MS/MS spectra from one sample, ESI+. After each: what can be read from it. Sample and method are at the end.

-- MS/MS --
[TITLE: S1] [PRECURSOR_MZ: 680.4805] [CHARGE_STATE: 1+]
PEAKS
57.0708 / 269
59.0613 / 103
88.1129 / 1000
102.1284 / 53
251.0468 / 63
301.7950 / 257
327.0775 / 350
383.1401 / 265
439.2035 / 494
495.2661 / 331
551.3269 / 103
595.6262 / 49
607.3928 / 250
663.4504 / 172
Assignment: Composition C42H67NO4P+; not identified further. Another ion of the same compound would help confirm this. RT = 8.2 min CE 40.

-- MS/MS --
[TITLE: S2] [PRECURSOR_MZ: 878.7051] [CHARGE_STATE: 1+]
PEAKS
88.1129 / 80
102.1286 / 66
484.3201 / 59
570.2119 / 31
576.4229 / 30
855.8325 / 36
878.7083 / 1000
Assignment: Tentative composition C50H97NNaO9+. Another ion of the same compound would help confirm this. RT = 8.2 min CE 40.

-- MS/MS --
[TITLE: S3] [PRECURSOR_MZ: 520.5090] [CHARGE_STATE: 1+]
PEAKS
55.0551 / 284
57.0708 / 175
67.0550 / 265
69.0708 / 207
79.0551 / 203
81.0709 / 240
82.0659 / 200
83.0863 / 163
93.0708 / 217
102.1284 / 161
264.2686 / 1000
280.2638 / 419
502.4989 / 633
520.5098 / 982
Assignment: Composition C34H66NO2+; not identified further. RT = 8.2 min CE 40.
Peak assignments: 55.0551: C4H7+; 57.0708: C4H9+; 67.0550: C5H7+; 69.0708: C5H9+; 79.0551: C6H7+; 81.0709: C6H9+; 82.0659: C5H8N+; 83.0863: C6H11+; 93.0708: C7H9+; 102.1284: C6H16N+; 520.5098: precursor

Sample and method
Species: Homo sapiens; Rickettsia parkeri
MS platform: Thermo Q Exactive HF hybrid Orbitrap
This injection: material: A549 cells; time: 4 days; treatment: Rickettsia parkeri infection; strain: A549
Dataset: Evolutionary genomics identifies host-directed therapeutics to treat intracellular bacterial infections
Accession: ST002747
